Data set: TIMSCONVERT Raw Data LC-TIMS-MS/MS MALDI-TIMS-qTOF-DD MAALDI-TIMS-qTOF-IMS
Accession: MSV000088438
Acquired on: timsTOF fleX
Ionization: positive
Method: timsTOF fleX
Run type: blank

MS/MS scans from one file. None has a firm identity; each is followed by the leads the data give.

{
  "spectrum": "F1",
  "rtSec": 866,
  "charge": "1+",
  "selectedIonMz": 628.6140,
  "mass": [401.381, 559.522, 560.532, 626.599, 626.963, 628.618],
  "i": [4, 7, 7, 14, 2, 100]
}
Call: Likely inorganic or metal-containing ion. Estimated probability 0.65.

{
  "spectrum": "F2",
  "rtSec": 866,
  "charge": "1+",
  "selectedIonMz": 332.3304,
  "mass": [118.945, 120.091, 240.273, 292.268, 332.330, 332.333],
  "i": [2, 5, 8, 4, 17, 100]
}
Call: Best ion formula, uncertain: C23H42N+.

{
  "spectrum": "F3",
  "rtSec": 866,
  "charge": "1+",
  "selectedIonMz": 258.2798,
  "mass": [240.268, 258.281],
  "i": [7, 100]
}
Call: Best ion formula, uncertain: C16H36NO+. Estimated probability 0.90.
Peaks:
258.281 precursor
240.268 C16H34N+ (H2O lost)
Chance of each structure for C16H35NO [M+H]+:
16-aminohexadecan-1-ol, NCCCCCCCCCCCCCCCCO (8%)
1-(tridecylamino)propan-2-ol, CCCCCCCCCCCCCNCC(C)O (5%)
not listed (87%)

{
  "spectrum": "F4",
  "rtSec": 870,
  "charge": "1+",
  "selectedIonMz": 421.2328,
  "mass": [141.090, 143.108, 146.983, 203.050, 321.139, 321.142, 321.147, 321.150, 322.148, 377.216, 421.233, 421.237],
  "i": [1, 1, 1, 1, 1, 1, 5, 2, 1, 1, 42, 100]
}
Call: Ion formula C18H39NaO7P+; adduct and structure open. This ion alone may not settle the call.

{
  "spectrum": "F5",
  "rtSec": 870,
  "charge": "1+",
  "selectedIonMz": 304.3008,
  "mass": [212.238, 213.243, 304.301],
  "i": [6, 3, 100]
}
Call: [M]+ of C21H38N; a weak lead is Benzododecinium, CCCCCCCCCCCC[N+](C)(C)Cc1ccccc1 or something close to it.

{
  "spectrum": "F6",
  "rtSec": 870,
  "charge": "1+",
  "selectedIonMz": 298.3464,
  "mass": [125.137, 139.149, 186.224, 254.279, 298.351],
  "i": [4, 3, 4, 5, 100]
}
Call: Best ion formula, uncertain: C20H44N+. This scan alone may not settle the call.

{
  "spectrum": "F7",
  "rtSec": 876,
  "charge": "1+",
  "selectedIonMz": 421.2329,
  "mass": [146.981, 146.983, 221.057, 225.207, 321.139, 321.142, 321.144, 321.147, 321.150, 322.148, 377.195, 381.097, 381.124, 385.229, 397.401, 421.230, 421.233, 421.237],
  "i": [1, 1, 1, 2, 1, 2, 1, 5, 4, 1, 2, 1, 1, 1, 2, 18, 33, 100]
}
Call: Best ion formula, uncertain: C18H39NaO7P+.

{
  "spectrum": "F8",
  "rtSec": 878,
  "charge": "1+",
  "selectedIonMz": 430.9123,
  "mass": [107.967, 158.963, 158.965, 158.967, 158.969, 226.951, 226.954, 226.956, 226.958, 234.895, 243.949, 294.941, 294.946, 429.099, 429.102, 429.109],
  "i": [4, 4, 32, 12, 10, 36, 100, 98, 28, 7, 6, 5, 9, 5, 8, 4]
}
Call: Likely inorganic or metal-containing ion. Estimated probability 0.65.

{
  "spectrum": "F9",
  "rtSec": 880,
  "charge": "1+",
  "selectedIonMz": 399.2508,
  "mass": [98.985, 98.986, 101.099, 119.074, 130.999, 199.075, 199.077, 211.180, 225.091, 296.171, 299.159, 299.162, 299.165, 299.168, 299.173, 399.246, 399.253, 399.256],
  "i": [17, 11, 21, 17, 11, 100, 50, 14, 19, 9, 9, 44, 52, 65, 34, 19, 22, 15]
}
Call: Ion formula C18H40O7P+; adduct and structure open. Much of the strong signal is not assigned to this ion.

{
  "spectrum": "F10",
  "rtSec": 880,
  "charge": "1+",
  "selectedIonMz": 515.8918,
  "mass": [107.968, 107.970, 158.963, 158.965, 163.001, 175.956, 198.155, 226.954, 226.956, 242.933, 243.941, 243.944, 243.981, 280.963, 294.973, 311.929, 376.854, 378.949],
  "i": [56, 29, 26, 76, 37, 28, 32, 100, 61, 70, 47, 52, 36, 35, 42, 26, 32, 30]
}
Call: Likely inorganic or metal-containing ion. Estimated probability 0.65.

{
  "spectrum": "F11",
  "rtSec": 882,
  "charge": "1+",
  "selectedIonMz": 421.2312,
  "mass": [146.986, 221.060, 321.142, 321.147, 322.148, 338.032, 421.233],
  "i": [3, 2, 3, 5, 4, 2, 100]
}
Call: Best ion formula, uncertain: C18H39NaO7P+.

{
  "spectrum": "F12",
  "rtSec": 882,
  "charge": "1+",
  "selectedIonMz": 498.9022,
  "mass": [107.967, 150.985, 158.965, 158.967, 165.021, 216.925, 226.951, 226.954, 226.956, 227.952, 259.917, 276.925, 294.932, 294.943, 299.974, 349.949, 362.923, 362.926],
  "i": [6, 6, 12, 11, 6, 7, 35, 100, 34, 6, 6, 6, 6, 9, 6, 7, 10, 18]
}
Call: Likely inorganic or metal-containing ion. Estimated probability 0.65.

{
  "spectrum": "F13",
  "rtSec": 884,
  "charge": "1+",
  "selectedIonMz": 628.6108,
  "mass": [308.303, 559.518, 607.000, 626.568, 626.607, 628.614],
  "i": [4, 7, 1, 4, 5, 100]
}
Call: Likely inorganic or metal-containing ion. Estimated probability 0.65.

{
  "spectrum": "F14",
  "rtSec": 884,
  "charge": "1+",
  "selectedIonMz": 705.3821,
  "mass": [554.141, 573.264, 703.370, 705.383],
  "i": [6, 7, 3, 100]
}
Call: Best ion formula, uncertain: C36H58NaO12+.

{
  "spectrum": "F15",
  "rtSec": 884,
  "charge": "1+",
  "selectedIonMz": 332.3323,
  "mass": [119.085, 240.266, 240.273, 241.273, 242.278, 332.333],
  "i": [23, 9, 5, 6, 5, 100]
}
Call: Best ion formula, uncertain: C23H42N+. This scan alone may not settle the call.

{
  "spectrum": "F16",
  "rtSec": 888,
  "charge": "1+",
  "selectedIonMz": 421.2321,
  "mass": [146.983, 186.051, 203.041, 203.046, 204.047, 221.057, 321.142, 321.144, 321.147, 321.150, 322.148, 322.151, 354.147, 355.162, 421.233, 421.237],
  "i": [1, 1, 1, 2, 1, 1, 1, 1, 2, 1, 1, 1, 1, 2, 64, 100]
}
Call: Best ion formula, uncertain: C18H39NaO7P+.

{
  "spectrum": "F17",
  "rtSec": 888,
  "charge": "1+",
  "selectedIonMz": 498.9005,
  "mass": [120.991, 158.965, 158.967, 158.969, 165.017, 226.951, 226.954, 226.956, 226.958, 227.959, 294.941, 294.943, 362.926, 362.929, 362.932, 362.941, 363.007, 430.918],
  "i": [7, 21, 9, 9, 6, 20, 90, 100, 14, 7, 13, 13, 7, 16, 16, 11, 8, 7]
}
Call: Likely inorganic or metal-containing ion. Estimated probability 0.65.

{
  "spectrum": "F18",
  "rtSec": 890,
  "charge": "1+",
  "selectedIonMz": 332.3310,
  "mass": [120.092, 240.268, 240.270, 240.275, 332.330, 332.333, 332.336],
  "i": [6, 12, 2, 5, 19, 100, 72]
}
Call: [M]+ of C23H42N; a weak lead is Benzyl-dimethyl-tetradecylammonium, CCCCCCCCCCCCCC[N+](C)(C)Cc1ccccc1 or something close to it. Estimated probability 0.67.
Peaks:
332.333 precursor
332.330 precursor
240.270 C16H34N+ (C7H8 lost)
240.268 C16H34N+ (C7H8 lost)
Chance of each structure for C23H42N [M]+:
Benzyl-dimethyl-tetradecylammonium, CCCCCCCCCCCCCC[N+](C)(C)Cc1ccccc1 (32%)
not listed (68%)

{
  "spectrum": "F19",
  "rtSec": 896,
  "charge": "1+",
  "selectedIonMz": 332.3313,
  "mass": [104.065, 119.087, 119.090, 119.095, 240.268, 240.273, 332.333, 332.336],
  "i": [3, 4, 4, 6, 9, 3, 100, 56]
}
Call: [M]+ of C23H42N; a weak lead is Benzyl-dimethyl-tetradecylammonium, CCCCCCCCCCCCCC[N+](C)(C)Cc1ccccc1 or something close to it.

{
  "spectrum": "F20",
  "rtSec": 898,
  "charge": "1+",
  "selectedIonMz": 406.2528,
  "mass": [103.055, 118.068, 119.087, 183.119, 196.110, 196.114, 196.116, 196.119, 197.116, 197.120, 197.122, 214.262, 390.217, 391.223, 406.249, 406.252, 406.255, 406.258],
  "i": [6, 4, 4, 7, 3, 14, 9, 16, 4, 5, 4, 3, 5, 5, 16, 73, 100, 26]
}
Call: Best ion formula, uncertain: C30H32N+.

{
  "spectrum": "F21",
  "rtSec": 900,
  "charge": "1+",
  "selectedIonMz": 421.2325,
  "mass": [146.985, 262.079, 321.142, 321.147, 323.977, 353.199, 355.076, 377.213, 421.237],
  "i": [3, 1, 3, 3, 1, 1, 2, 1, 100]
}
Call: Best ion formula, uncertain: C18H39NaO7P+.

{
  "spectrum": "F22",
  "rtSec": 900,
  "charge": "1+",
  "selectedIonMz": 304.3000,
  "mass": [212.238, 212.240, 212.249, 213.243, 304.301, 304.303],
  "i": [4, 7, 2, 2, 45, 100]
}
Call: Best ion formula, uncertain: C21H38N+.
